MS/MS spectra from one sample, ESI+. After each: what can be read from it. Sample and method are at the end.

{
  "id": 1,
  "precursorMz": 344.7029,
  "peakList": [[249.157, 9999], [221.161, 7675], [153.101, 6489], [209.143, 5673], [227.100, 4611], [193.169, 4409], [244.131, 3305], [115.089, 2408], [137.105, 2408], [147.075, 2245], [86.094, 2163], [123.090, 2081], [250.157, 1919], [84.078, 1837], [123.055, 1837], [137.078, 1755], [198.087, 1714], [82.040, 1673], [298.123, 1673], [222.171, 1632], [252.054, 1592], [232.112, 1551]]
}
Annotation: By mass alone: 86.094 C5H12N+. Possible markers: 86.094 (leucine or isoleucine immonium). No formula scored well. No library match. Retention time: 3.2 min.

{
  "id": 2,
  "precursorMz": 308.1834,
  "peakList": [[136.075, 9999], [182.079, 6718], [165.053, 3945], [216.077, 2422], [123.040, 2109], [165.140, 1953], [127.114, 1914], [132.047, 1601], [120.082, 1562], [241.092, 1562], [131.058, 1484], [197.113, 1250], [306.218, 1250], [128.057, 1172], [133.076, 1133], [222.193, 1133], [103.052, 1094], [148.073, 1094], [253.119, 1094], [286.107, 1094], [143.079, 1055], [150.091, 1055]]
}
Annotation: [M+H]+ of C17H25NO4; a weak lead is Tyr-C8:0, CCCCCCCC(=O)NC(Cc1ccc(O)cc1)C(=O)O or something close to it. Retention time: 3.3 min.

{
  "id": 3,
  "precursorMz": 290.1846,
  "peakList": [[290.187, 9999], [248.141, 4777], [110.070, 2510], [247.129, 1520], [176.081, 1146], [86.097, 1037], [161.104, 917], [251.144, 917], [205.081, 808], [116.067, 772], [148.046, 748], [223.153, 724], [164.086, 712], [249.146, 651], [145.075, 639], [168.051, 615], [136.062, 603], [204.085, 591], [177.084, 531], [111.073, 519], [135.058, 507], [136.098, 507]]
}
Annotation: By mass alone: 86.097 C5H12N+. Possible markers: 86.097 (leucine or isoleucine immonium). No formula scored well. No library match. Retention time: 3.3 min.

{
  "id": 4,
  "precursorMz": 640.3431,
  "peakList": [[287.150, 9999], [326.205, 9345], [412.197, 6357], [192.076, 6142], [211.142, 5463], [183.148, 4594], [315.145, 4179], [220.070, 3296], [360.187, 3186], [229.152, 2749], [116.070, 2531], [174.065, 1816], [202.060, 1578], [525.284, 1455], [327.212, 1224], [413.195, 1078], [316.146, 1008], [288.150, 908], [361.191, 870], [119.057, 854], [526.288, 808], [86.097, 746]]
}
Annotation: C32H46N7O7+; most likely C32H45N7O7 as [M+H]+. No structure assigned. Likely class: Carboxylic acids and derivatives. (p = 0.80). Retention time: 3.3 min.
Peak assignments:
  412.197: C21H26N5O4+
  229.152: C11H21N2O3+
  220.070: C10H10N3O3+
  211.142: C11H19N2O2+
  202.060: C10H8N3O2+
  183.148: C10H19N2O+
  174.065: C9H8N3O+
  116.070: C5H10NO2+

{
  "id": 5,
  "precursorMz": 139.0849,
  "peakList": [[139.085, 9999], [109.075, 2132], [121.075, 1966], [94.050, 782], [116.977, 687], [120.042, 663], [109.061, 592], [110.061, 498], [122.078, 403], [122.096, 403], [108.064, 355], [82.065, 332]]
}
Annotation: By mass alone: 82.065 C5H8N+. No formula scored well. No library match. Retention time: 3.3 min.

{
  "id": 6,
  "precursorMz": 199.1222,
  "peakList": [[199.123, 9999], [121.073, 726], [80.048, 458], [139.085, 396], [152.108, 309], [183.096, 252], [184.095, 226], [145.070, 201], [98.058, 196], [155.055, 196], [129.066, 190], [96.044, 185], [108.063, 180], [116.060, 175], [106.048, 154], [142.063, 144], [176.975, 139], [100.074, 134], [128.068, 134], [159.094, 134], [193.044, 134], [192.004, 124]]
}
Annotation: Tentative composition C13H15N2+. Retention time: 3.3 min.

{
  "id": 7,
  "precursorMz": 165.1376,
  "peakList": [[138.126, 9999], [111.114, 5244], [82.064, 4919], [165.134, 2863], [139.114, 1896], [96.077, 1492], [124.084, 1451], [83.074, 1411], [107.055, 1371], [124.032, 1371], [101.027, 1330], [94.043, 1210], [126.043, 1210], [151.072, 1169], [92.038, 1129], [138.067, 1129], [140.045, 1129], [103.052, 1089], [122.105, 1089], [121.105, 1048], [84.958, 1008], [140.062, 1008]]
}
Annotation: Composition C10H17N2+; not identified further. A better scan would help confirm this. Retention time: 3.3 min.

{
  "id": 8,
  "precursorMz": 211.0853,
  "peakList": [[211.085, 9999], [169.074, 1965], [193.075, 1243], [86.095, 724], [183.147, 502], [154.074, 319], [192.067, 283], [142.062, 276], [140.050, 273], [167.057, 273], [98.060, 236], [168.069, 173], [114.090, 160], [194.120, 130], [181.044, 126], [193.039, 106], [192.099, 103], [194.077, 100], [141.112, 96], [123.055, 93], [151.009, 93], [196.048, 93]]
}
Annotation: C13H11N2O+; most likely C13H10N2O as [M+H]+. No structure assigned. A better scan would help confirm this. (p = 0.88). Retention time: 3.4 min.
Peak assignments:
  211.085: C13H11N2O+ precursor
  193.075: C13H9N2+ loss of H2O
  169.074: C11H9N2+ loss of C2H2O
  167.057: C11H7N2+ loss of C2H4O
  142.062: C10H8N+ loss of C3H3NO
  123.055: C6H7N2O+ loss of C7H4
Candidates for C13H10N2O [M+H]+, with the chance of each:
  1-acetyl beta carboline, CC(=O)c1nccc2c1[nH]c1ccccc12: 38%
  something else: 62%

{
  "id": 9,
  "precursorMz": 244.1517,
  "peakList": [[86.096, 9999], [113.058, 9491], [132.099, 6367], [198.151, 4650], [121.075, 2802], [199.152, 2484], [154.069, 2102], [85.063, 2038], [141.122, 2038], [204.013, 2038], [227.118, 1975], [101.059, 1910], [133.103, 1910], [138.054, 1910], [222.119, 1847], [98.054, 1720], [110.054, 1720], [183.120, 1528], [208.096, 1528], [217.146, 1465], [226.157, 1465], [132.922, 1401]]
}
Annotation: Composition C12H22NO4+; not identified further. A better scan would help confirm this. Retention time: 3.4 min.

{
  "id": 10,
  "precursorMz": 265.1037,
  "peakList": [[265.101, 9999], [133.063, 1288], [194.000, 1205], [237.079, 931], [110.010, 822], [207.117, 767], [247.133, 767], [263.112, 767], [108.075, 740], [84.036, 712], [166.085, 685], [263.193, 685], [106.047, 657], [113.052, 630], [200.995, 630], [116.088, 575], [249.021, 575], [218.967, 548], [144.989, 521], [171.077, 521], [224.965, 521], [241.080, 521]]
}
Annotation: Tentative composition C12H18NaO5+. Another ion of the same compound would help confirm this. Retention time: 3.4 min.

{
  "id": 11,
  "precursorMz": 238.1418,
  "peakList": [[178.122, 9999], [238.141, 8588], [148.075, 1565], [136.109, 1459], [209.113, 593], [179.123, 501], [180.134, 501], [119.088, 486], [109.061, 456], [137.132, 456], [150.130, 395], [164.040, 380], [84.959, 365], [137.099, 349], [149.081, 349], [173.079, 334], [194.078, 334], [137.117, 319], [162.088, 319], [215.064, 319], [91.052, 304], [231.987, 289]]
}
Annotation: C13H20NO3+; most likely C13H19NO3 as [M+H]+. No structure assigned. (p = 0.83). Retention time: 3.5 min.
Peak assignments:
  238.141: C13H20NO3+ precursor
  178.122: C11H16NO+ loss of C2H4O2
  148.075: C9H10NO+ loss of C4H10O2
  137.132: C10H17+
  136.109: C9H14N+

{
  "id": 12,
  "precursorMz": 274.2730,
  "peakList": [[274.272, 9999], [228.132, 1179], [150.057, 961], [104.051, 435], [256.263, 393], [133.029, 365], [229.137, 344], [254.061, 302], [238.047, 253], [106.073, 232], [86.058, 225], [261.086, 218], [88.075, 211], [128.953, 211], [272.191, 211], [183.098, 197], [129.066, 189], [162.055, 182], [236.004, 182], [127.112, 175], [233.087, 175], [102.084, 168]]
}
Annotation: Tentative composition C16H36NO2+. A better scan would help confirm this. Retention time: 3.5 min.

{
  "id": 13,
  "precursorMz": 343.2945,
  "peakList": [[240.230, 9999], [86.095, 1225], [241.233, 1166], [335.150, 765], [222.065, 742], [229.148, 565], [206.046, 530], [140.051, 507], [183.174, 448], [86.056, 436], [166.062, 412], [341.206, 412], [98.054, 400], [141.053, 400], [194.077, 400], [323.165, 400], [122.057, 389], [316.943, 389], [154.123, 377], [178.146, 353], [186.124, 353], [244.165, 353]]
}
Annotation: Tentative composition C19H39N2O3+. (p = 0.86). Retention time: 3.5 min.
Peak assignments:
  240.230: C15H30NO+
  141.053: C7H9O3+
  86.095: C5H12N+

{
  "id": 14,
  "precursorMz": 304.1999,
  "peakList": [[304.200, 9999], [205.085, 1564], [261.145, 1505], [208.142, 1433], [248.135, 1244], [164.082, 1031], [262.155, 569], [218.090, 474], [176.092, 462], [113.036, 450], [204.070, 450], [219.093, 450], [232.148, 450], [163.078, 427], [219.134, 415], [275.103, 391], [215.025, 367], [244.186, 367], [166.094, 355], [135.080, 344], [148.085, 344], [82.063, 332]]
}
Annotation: C17H26N3O2+; most likely C17H25N3O2 as [M+H]+. No structure assigned. A better scan would help confirm this. (p = 0.78). Retention time: 3.5 min.
Peak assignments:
  304.200: C17H26N3O2+ precursor
  262.155: C14H20N3O2+ loss of C3H6
  248.135: C13H18N3O2+ loss of C4H8
  218.090: C11H12N3O2+ loss of C6H14
  208.142: C11H18N3O+ loss of C6H8O
  166.094: C8H12N3O+
  148.085: C8H10N3+
  135.080: C9H11O+
  113.036: C9H5+
  82.063: C5H8N+

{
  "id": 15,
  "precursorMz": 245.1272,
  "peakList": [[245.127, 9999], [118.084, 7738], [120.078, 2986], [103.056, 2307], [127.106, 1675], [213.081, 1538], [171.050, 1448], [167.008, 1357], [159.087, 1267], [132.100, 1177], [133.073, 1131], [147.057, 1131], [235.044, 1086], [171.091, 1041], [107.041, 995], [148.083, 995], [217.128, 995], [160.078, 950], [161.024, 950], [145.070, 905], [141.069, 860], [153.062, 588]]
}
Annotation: Composition C14H17N2O2+; not identified further. A better scan would help confirm this. Retention time: 3.5 min.

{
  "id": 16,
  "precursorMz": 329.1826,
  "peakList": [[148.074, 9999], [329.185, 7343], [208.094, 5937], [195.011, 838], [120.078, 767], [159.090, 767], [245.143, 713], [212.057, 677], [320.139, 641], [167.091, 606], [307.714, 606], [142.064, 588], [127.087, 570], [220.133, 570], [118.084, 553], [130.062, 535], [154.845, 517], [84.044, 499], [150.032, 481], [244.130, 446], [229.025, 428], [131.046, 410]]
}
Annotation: C19H25N2O3+; most likely C19H24N2O3 as [M+H]+. No structure assigned. A better scan would help confirm this. (p = 0.73). Retention time: 3.6 min.
Peak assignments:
  329.185: C19H25N2O3+ precursor
  244.130: C15H18NO2+ loss of C4H7NO
  220.133: C13H18NO2+
  208.094: C11H14NO3+
  159.090: C10H11N2+
  148.074: C9H10NO+
  142.064: C10H8N+
  131.046: C9H7O+
  130.062: C9H8N+
  127.087: C6H11N2O+
  120.078: C8H10N+
  118.084: C5H12NO2+
  84.044: C4H6NO+

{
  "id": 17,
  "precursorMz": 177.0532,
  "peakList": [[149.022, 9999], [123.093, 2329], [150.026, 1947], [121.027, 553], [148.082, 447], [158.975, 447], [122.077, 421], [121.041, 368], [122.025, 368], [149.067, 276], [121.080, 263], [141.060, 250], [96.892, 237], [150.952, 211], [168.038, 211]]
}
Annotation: [M+H-H2O]+ of C10H10O4; best candidate, uncertain: Monoethyl phthalate, CCOC(=O)c1ccccc1C(=O)O. (p = 0.51). Retention time: 3.7 min.
Peak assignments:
  149.022: C8H5O3+ loss of C2H4
  121.027: C7H5O2+ loss of C3H4O
Candidates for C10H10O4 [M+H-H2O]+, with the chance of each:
  Monoethyl phthalate, CCOC(=O)c1ccccc1C(=O)O: 51%
  something else: 49%

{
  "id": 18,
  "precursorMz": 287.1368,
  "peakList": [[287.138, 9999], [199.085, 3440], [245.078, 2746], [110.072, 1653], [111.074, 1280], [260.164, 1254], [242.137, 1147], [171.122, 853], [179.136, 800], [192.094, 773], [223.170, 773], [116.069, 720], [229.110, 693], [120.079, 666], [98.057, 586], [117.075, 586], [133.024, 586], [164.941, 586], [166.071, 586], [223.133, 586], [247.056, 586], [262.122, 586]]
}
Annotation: Tentative composition C16H19N2O3+. A better scan would help confirm this. Retention time: 3.7 min.

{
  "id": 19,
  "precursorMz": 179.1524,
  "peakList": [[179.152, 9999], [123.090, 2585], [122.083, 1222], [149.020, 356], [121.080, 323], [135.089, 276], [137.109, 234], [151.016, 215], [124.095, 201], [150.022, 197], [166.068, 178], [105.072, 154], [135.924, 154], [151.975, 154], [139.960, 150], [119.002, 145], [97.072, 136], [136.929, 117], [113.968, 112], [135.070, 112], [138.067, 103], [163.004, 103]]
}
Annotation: C11H19N2+; most likely C11H18N2 as [M+H]+. No structure assigned. A better scan would help confirm this. (p = 0.86). Retention time: 3.7 min.
Peak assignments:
  179.152: C11H19N2+ precursor
  123.090: C7H11N2+ loss of C4H8
Candidates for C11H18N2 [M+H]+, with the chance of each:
  Cc1cnc(C)c(CCC(C)C)n1: 9%
  2,5-Dimethyl-3-(2-methylbutyl)pyrazine, CCC(C)Cc1nc(C)cnc1C: 4%
  something else: 87%

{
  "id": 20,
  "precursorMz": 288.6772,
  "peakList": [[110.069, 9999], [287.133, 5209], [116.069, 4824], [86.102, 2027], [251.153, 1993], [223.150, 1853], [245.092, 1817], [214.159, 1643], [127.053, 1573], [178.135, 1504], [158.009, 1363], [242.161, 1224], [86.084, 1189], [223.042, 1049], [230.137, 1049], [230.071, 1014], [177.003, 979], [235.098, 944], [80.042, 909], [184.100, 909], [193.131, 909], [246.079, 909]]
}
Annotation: No formula scored well. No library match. Retention time: 3.7 min.

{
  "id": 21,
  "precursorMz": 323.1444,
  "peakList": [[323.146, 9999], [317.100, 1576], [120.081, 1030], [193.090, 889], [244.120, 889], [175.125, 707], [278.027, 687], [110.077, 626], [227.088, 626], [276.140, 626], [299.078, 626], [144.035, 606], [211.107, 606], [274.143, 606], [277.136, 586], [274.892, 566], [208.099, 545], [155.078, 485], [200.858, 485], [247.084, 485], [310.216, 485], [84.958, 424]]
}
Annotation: Neutral losses: CH2O2 to 277.136. No formula scored well. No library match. Retention time: 3.8 min.

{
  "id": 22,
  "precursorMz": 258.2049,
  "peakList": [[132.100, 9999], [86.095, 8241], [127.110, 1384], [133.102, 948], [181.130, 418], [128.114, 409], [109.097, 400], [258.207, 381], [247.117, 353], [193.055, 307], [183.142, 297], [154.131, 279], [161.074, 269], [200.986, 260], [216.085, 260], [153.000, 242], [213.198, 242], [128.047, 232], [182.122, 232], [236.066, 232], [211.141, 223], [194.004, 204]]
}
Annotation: C14H28NO3+; most likely C14H27NO3 as [M+H]+. No structure assigned. A better scan would help confirm this. (p = 0.92). Retention time: 3.8 min.
Peak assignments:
  132.100: C6H14NO2+
  127.110: C8H15O+
  86.095: C5H12N+

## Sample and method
Species: Enterococcus faecium
Mass spectrometer: maXis 4G
Medium: tryptic soy broth
Material: culture supernatant
Extract: solid-phase extraction, methanol eluate
Dataset: AMG Bloom Attack
Accession: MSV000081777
